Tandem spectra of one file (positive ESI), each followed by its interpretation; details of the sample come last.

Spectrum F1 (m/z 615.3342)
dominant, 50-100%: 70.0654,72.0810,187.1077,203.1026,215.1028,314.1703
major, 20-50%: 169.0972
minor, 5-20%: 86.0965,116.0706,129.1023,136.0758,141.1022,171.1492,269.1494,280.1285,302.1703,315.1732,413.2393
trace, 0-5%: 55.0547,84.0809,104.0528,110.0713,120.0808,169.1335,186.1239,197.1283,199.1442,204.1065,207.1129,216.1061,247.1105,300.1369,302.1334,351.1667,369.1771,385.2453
Fragments with one fitting formula: 136.0758 C8H10NO+, 129.1023 C6H13N2O+, 116.0706 C5H10NO2+, 86.0965 C5H12N+, 72.0810 C4H10N+, 70.0654 C4H8N+. Formula candidates: C27H47N6O10+, score 0.16. tR 107 s.

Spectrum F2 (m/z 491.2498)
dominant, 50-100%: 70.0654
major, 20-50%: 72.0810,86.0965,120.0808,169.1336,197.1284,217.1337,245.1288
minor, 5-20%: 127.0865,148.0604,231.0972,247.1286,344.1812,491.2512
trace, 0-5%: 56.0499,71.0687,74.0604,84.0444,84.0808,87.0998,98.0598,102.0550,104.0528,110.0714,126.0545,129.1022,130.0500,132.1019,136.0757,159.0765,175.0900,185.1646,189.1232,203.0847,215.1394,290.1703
Ion formula probably C24H35N4O7+. tR 112 s.
Fragment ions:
m/z 491.2512 precursor
m/z 344.1812 C15H26N3O6+
m/z 247.1286 C10H19N2O5+
m/z 245.1288 C14H17N2O2+
m/z 231.0972 C9H15N2O5+
m/z 217.1337 C13H17N2O+
m/z 197.1284 C10H17N2O2+
m/z 169.1336 C9H17N2O+
m/z 148.0604 C5H10NO4+
m/z 136.0757 C8H10NO+
m/z 127.0865 C6H11N2O+
m/z 120.0808 C8H10N+
m/z 86.0965 C5H12N+
m/z 72.0810 C4H10N+
m/z 70.0654 C4H8N+

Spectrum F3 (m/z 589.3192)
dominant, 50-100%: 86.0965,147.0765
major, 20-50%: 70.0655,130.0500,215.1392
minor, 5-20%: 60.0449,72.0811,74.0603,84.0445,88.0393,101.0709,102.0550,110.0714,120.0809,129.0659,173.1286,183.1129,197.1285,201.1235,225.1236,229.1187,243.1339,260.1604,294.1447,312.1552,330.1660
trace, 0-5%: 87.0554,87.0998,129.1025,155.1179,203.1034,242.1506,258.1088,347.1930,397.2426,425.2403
Fragments with one fitting formula: 147.0765 C5H11N2O3+, 130.0500 C5H8NO3+, 129.0659 C5H9N2O2+, 120.0809 C8H10N+, 102.0550 C4H8NO2+, 101.0709 C4H9N2O+, 88.0393 C3H6NO2+, 86.0965 C5H12N+, 84.0445 C4H6NO+, 74.0603 C3H8NO+, 72.0811 C4H10N+, 70.0655 C4H8N+, 60.0449 C2H6NO+. tR 109 s.

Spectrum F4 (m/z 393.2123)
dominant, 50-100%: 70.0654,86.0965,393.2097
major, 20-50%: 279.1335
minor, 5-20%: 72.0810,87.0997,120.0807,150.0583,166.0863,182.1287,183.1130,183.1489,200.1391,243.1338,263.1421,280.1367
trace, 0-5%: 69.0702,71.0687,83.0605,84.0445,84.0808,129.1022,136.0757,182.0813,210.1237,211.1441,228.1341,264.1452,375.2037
Fragments with one fitting formula: 120.0807 C8H10N+, 86.0965 C5H12N+, 72.0810 C4H10N+, 70.0654 C4H8N+. Formula candidates: C19H29N4O5+, score 0.30. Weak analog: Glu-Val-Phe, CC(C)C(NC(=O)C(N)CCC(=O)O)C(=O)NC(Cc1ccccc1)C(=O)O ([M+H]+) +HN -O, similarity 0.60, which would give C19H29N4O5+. tR 108 s.

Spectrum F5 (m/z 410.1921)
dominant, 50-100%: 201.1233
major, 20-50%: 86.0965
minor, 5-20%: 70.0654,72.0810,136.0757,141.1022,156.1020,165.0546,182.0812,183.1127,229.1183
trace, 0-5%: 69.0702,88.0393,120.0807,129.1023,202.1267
Tentatively Asp-Ile-Tyr, CCC(C)C(NC(=O)C(N)CC(=O)O)C(=O)NC(Cc1ccc(O)cc1)C(=O)O or a related isomer (C19H27N3O7, [M+H]+). tR 99 s.
Candidates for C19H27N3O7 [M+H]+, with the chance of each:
Asp-Ile-Tyr, CCC(C)C(NC(=O)C(N)CC(=O)O)C(=O)NC(Cc1ccc(O)cc1)C(=O)O (0.32)
Asp-Leu-Tyr, CC(C)CC(NC(=O)C(N)CC(=O)O)C(=O)NC(Cc1ccc(O)cc1)C(=O)O (0.08)
something else (0.60)
Fragment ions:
m/z 229.1183 C10H17N2O4+
m/z 201.1233 C9H17N2O3+
m/z 183.1127 C9H15N2O2+
m/z 182.0812 C9H12NO3+
m/z 165.0546 C9H9O3+
m/z 156.1020 C8H14NO2+
m/z 141.1022 C7H13N2O+
m/z 136.0757 C8H10NO+
m/z 86.0965 C5H12N+
m/z 72.0810 C4H10N+
m/z 70.0654 C4H8N+

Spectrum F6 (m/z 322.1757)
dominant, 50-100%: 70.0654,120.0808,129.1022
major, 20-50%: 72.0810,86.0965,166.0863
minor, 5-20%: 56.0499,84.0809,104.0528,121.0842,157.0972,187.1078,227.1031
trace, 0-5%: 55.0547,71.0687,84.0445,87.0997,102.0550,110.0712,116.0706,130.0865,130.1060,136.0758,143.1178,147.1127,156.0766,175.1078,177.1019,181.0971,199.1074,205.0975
Tentatively Val-Gly-Phe, CC(C)C(N)C(=O)NCC(=O)NC(Cc1ccccc1)C(=O)O or a related isomer (C16H23N3O4, [M+H]+). Likely class: Polypeptides. tR 113 s.
Candidates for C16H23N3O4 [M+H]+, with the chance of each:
Val-Gly-Phe, CC(C)C(N)C(=O)NCC(=O)NC(Cc1ccccc1)C(=O)O (0.64)
something else (0.36)
Fragment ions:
m/z 227.1031 C10H15N2O4+ (loss of C6H9N)
m/z 187.1078 C8H15N2O3+
m/z 166.0863 C9H12NO2+
m/z 157.0972 C7H13N2O2+
m/z 136.0758 C8H10NO+
m/z 129.1022 C6H13N2O+
m/z 120.0808 C8H10N+
m/z 110.0712 C5H8N3+
m/z 102.0550 C4H8NO2+
m/z 86.0965 C5H12N+
m/z 84.0809 C5H10N+
m/z 72.0810 C4H10N+
m/z 70.0654 C4H8N+
m/z 56.0499 C3H6N+

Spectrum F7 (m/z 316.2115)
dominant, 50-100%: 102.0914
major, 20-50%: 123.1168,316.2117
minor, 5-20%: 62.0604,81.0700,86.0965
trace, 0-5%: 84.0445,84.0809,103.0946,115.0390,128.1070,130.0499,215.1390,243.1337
Ion C16H30NO5+, likely [M+H]+ of C16H29NO5; structure open. tR 98 s.
Candidates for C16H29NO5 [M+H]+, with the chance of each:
COC(=O)CCC(=O)OCCN1C(C)(C)CC(O)CC1(C)C (0.11)
CC1(C)CC(OC(=O)CCCC(=O)O)CC(C)(C)N1CCO (in silico) (0.03)
COC(=O)CCC(=O)OC1CC(C)(C)N(CCO)C(C)(C)C1 (in silico) (0.03)
something else (0.83)
Fragment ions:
m/z 316.2117 precursor
m/z 123.1168 C9H15+
m/z 115.0390 C5H7O3+
m/z 102.0914 C5H12NO+
m/z 86.0965 C5H12N+
m/z 84.0445 C4H6NO+
m/z 81.0700 C6H9+
m/z 62.0604 C2H8NO+

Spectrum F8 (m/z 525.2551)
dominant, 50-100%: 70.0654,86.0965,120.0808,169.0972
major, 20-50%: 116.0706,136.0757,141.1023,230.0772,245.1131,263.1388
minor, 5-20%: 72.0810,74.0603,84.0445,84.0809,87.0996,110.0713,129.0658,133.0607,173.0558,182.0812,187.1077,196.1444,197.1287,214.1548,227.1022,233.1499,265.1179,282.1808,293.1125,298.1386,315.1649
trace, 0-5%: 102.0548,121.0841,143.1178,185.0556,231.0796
Ion formula probably C24H37N4O9+. tR 102 s.
Fragment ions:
m/z 298.1386 C13H20N3O5+
m/z 293.1125 C14H17N2O5+
m/z 282.1808 C14H24N3O3+
m/z 265.1179 C13H17N2O4+
m/z 263.1388 C14H19N2O3+
m/z 245.1131 C10H17N2O5+
m/z 233.1499 C10H21N2O4+
m/z 230.0772 C8H12N3O5+
m/z 227.1022 C10H15N2O4+
m/z 214.1548 C10H20N3O2+
m/z 197.1287 C10H17N2O2+
m/z 196.1444 C10H18N3O+
m/z 187.1077 C8H15N2O3+
m/z 185.0556 C7H9N2O4+
m/z 182.0812 C9H12NO3+
m/z 173.0558 C6H9N2O4+
m/z 169.0972 C8H13N2O2+
m/z 143.1178 C7H15N2O+
m/z 141.1023 C7H13N2O+
m/z 136.0757 C8H10NO+
m/z 133.0607 C4H9N2O3+
m/z 129.0658 C5H9N2O2+
m/z 120.0808 C8H10N+
m/z 116.0706 C5H10NO2+
m/z 110.0713 C5H8N3+
m/z 102.0548 C4H8NO2+
m/z 86.0965 C5H12N+
m/z 84.0809 C5H10N+
m/z 84.0445 C4H6NO+
m/z 74.0603 C3H8NO+
m/z 72.0810 C4H10N+
m/z 70.0654 C4H8N+

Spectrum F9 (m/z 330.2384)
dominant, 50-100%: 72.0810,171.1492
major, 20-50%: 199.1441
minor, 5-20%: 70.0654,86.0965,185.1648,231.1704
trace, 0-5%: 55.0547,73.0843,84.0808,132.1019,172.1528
Ion C16H32N3O4+, likely [M+H]+ of C16H31N3O4; structure open. tR 113 s.
Candidates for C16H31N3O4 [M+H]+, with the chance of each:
Val-Val-Leu, CC(C)CC(NC(=O)C(NC(=O)C(N)C(C)C)C(C)C)C(=O)O (0.29)
Val-Val-Ile, CCC(C)C(NC(=O)C(NC(=O)C(N)C(C)C)C(C)C)C(=O)O (0.18)
something else (0.53)
Fragment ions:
m/z 231.1704 C11H23N2O3+ (loss of C5H9NO)
m/z 199.1441 C10H19N2O2+
m/z 185.1648 C10H21N2O+
m/z 171.1492 C9H19N2O+
m/z 86.0965 C5H12N+
m/z 72.0810 C4H10N+
m/z 70.0654 C4H8N+

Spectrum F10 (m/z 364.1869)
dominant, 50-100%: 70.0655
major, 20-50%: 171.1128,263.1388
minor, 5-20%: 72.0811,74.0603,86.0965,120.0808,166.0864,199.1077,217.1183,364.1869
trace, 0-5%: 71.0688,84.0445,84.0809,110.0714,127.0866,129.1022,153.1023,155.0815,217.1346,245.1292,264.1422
Likely Thr-Pro-Phe, CC(O)C(N)C(=O)N1CCCC1C(=O)NC(Cc1ccccc1)C(=O)O or a close isomer (C18H25N3O5, [M+H]+). Likely class: Polypeptides. tR 103 s.
Candidates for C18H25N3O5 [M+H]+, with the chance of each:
Thr-Pro-Phe, CC(O)C(N)C(=O)N1CCCC1C(=O)NC(Cc1ccccc1)C(=O)O (0.73)
something else (0.27)
Fragment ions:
m/z 364.1869 precursor
m/z 263.1388 C14H19N2O3+
m/z 217.1183 C9H17N2O4+
m/z 199.1077 C9H15N2O3+
m/z 171.1128 C8H15N2O2+
m/z 166.0864 C9H12NO2+
m/z 120.0808 C8H10N+
m/z 86.0965 C5H12N+
m/z 74.0603 C3H8NO+
m/z 72.0811 C4H10N+
m/z 70.0655 C4H8N+

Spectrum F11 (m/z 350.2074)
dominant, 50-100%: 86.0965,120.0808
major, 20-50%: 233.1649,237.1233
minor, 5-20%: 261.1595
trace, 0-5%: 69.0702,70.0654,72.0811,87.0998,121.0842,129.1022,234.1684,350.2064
Tentatively Phe-Ile-Ala, CCC(C)C(NC(=O)C(N)Cc1ccccc1)C(=O)NC(C)C(=O)O or a related isomer (C18H27N3O4, [M+H]+). Likely class: Polypeptides. tR 106 s.
Candidates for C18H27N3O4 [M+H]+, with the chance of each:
Phe-Ile-Ala, CCC(C)C(NC(=O)C(N)Cc1ccccc1)C(=O)NC(C)C(=O)O (0.07)
Leu-Phe-Ala, CC(C)CC(N)C(=O)NC(Cc1ccccc1)C(=O)NC(C)C(=O)O (0.06)
Ile-Phe-Ala, CCC(C)C(N)C(=O)NC(Cc1ccccc1)C(=O)NC(C)C(=O)O (0.04)
Phe-Ala-Ile, CCC(C)C(NC(=O)C(C)NC(=O)C(N)Cc1ccccc1)C(=O)O (0.03)
something else (0.80)
Fragment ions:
m/z 350.2064 precursor
m/z 261.1595 C15H21N2O2+ (loss of C3H7NO2)
m/z 237.1233 C12H17N2O3+
m/z 233.1649 C14H21N2O+
m/z 120.0808 C8H10N+
m/z 86.0965 C5H12N+
m/z 72.0811 C4H10N+
m/z 70.0654 C4H8N+

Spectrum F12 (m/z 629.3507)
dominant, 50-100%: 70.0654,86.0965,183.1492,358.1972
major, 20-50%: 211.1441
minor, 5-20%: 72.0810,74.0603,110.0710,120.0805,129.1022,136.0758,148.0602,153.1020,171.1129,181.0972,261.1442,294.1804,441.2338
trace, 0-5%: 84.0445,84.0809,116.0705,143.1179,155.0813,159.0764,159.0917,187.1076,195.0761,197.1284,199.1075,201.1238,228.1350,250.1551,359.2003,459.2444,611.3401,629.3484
Tentatively CCC(C)C(NC(=O)CNC(=O)C(CC(C)C)NC(=O)C(N)C(C)O)C(=O)N1CCCC1C(=O)NC(CCC(=O)O)C(=O)O or a related isomer (C28H48N6O10, [M+H]+). tR 111 s.
Fragment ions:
m/z 629.3484 precursor
m/z 611.3401 C28H47N6O9+ (loss of H2O)
m/z 441.2338 C20H33N4O7+
m/z 358.1972 C16H28N3O6+
m/z 294.1804 C15H24N3O3+
m/z 261.1442 C11H21N2O5+
m/z 211.1441 C11H19N2O2+
m/z 199.1075 C9H15N2O3+
m/z 183.1492 C10H19N2O+
m/z 181.0972 C9H13N2O2+
m/z 171.1129 C8H15N2O2+
m/z 153.1020 C8H13N2O+
m/z 148.0602 C5H10NO4+
m/z 136.0758 C8H10NO+
m/z 129.1022 C6H13N2O+
m/z 120.0805 C8H10N+
m/z 110.0710 C5H8N3+
m/z 86.0965 C5H12N+
m/z 84.0809 C5H10N+
m/z 84.0445 C4H6NO+
m/z 74.0603 C3H8NO+
m/z 72.0810 C4H10N+
m/z 70.0654 C4H8N+

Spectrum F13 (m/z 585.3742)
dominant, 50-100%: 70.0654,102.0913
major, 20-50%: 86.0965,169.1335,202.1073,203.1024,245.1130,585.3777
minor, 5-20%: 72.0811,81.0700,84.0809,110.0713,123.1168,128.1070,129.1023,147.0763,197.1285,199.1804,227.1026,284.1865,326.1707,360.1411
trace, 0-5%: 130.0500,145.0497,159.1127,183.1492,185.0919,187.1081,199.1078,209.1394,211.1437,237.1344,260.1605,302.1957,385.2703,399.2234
Fragments with one fitting formula: 147.0763 C5H11N2O3+, 129.1023 C6H13N2O+, 128.1070 C7H14NO+, 123.1168 C9H15+, 110.0713 C5H8N3+, 86.0965 C5H12N+, 84.0809 C5H10N+, 81.0700 C6H9+, 72.0811 C4H10N+, 70.0654 C4H8N+. Formula candidates: C30H53N2O9+, score 0.29. tR 101 s.

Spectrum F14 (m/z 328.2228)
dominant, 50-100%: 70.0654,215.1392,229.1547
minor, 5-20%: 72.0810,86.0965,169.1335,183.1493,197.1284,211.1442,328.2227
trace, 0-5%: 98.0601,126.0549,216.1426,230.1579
Tentatively Ile-Pro-Val, CCC(C)C(N)C(=O)N1CCCC1C(=O)NC(C(=O)O)C(C)C or a related isomer (C16H29N3O4, [M+H]+). tR 102 s.
Candidates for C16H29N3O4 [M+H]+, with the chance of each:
Diprotin B, CC(C)CC(NC(=O)C1CCCN1C(=O)C(N)C(C)C)C(=O)O (0.18)
CCC(C)C(NC(=O)C1CCCN1C(=O)C(N)C(C)C)C(=O)O (0.12)
Ile-Pro-Val, CCC(C)C(N)C(=O)N1CCCC1C(=O)NC(C(=O)O)C(C)C (0.11)
Leu-Pro-Val, CC(C)CC(N)C(=O)N1CCCC1C(=O)NC(C(=O)O)C(C)C (0.04)
something else (0.55)
Fragment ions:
m/z 328.2227 precursor
m/z 229.1547 C11H21N2O3+ (loss of C5H9NO)
m/z 215.1392 C10H19N2O3+
m/z 211.1442 C11H19N2O2+
m/z 197.1284 C10H17N2O2+
m/z 183.1493 C10H19N2O+
m/z 169.1335 C9H17N2O+
m/z 86.0965 C5H12N+
m/z 72.0810 C4H10N+
m/z 70.0654 C4H8N+

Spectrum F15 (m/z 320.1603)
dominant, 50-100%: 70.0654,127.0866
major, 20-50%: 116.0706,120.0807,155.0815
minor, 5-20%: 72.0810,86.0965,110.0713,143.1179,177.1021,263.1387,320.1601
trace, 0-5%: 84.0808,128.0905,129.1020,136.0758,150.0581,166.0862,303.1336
Tentatively Gly-Phe-Pro, NCC(=O)NC(Cc1ccccc1)C(=O)N1CCCC1C(=O)O or a related isomer (C16H21N3O4, [M+H]+). tR 103 s.
Candidates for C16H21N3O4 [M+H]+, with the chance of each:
Gly-Phe-Pro, NCC(=O)NC(Cc1ccccc1)C(=O)N1CCCC1C(=O)O (0.34)
Gly-Pro-Phe, NCC(=O)N1CCCC1C(=O)NC(Cc1ccccc1)C(=O)O (0.15)
something else (0.51)
Fragment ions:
m/z 320.1601 precursor
m/z 263.1387 C14H19N2O3+ (loss of C2H3NO)
m/z 177.1021 C10H13N2O+
m/z 155.0815 C7H11N2O2+
m/z 143.1179 C7H15N2O+
m/z 127.0866 C6H11N2O+
m/z 120.0807 C8H10N+
m/z 116.0706 C5H10NO2+
m/z 110.0713 C5H8N3+
m/z 86.0965 C5H12N+
m/z 72.0810 C4H10N+
m/z 70.0654 C4H8N+

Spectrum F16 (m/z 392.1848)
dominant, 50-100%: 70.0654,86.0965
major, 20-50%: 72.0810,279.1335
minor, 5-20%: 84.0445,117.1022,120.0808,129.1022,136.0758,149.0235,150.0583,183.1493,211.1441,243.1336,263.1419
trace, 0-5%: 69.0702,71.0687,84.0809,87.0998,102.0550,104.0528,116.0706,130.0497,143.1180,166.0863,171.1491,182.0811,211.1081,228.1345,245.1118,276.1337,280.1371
Ion C16H30N3O6S+, likely [M+H]+ of C16H29N3O6S; structure open. tR 109 s.
Candidates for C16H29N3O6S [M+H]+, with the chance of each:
Ile-Glu-Met, CCC(C)C(N)C(=O)NC(CCC(=O)O)C(=O)NC(CCSC)C(=O)O (0.47)
something else (0.53)
Fragment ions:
m/z 279.1335 C14H19N2O4+
m/z 263.1419 C11H23N2O3S+
m/z 243.1336 C11H19N2O4+
m/z 228.1345 C10H18N3O3+
m/z 211.1441 C11H19N2O2+
m/z 183.1493 C10H19N2O+
m/z 171.1491 C9H19N2O+
m/z 150.0583 C5H12NO2S+
m/z 149.0235 C8H5O3+
m/z 136.0758 C8H10NO+
m/z 129.1022 C6H13N2O+
m/z 120.0808 C8H10N+
m/z 117.1022 C5H13N2O+
m/z 116.0706 C5H10NO2+
m/z 86.0965 C5H12N+
m/z 84.0445 C4H6NO+
m/z 72.0810 C4H10N+
m/z 70.0654 C4H8N+

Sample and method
Source given for the study: environmental samples
Instrument: Q Exactive
Preparation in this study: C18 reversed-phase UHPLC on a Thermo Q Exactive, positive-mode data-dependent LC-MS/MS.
This injection: method: C18 reversed-phase UHPLC, Q Exactive, positive mode
Project: EMP 500 Metabolomics
MassIVE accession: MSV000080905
